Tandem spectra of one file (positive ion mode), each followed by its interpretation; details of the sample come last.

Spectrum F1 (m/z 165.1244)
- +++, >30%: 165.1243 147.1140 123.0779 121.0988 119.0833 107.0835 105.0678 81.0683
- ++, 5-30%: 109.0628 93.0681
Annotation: Mass differences fit H2O to 147.1140, C3H6 to 123.0779, C2H6O to 119.0833, C4H8 to 109.0628. Formula: undetermined. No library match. RT 4.8 min.

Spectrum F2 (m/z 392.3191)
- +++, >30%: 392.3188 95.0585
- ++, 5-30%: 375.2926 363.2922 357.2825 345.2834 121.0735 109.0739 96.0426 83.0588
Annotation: Mass differences fit NH3 to 375.2926, H2O + NH3 to 357.2825. Formula: undetermined. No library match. RT 5.3 min.

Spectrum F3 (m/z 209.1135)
- +++, >30%: 163.1086 [C9H16NaO+] 145.0985 105.0678 81.0683
- ++, 5-30%: 191.1034 [C10H16NaO2+] 149.0932 [C8H14NaO+] 121.0625 [C6H10NaO+] 107.0834 93.0682 79.0527
Annotation: Best ion formula, uncertain: C10H18NaO3+. The call may need more than this one scan. (p = 0.60). RT 5.2 min.

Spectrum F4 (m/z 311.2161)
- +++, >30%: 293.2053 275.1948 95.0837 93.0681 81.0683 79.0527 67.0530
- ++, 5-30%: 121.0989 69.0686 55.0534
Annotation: Mass differences fit H2O to 293.2053, 2 H2O to 275.1948. Small ions: 55.0534 C4H7+. Formula: undetermined. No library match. RT 5.3 min.

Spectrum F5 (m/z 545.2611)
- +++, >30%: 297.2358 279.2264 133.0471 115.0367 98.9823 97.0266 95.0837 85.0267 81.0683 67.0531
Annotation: Formula: undetermined. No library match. RT 5.1 min.

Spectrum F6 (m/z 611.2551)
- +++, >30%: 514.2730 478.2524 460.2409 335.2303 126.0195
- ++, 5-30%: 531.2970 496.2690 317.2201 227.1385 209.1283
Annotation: Mass differences fit SO3 to 531.2970. Formula: undetermined. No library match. RT 5.0 min.

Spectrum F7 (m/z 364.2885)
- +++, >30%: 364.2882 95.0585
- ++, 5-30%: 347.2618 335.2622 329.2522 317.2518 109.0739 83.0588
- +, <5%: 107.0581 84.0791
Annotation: Mass differences fit NH3 to 347.2618. Formula: undetermined. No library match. RT 4.8 min.

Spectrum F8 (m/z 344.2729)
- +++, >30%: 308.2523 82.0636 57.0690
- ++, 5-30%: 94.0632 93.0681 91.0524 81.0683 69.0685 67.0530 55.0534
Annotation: Mass differences fit 2 H2O to 308.2523. Small ions: 55.0534 C4H7+. Formula: undetermined. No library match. RT 5.0 min.

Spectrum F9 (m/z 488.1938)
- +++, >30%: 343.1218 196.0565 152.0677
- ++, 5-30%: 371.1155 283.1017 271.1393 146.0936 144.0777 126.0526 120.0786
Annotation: Tentative formulas, best first: C16H35NNaO14+, score 0.17. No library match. RT 5.1 min.

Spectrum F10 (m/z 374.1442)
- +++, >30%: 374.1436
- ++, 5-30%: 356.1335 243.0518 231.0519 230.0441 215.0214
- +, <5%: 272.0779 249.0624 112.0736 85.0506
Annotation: Mass differences fit H2O to 356.1335. Tentative formulas, best first: C13H26N3NaO6P+, score 0.14. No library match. RT 4.9 min.

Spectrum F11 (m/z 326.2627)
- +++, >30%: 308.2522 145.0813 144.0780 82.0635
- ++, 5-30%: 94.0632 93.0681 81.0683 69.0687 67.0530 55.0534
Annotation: Mass differences fit H2O to 308.2522. Small ions: 55.0534 C4H7+. Formula: undetermined. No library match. RT 4.9 min.

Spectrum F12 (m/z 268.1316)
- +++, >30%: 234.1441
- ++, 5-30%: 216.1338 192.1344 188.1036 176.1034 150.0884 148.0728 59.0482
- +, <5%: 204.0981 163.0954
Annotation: Mass differences fit H2S to 234.1441. Tentative formulas, best first: C9H22N3O4S+, score 0.11. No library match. RT 5.2 min.

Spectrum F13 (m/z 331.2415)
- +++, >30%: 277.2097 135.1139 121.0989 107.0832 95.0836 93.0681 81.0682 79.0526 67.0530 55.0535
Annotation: Mass differences fit 3 H2O to 277.2097. Small ions: 55.0535 C4H7+. Formula: undetermined. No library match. RT 5.2 min.

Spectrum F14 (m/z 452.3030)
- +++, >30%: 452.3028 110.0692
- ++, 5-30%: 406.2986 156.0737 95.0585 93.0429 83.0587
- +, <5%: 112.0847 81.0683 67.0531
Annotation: Best ion formula, uncertain: C24H40N3O5+. The selected precursor is its M+2 isotope peak. RT 4.9 min.

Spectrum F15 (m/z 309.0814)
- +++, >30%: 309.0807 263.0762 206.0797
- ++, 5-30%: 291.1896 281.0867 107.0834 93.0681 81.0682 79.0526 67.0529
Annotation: Mass differences fit CO to 281.0867, CH2O2 to 263.0762. Formula: undetermined. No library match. RT 5.0 min.

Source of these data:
Organism or sample type: Mus musculus
Mass spectrometer: Q Exactive
Sample: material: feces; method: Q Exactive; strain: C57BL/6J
Project: Hyperglycemic Gut Antibiotic Resilience
Repository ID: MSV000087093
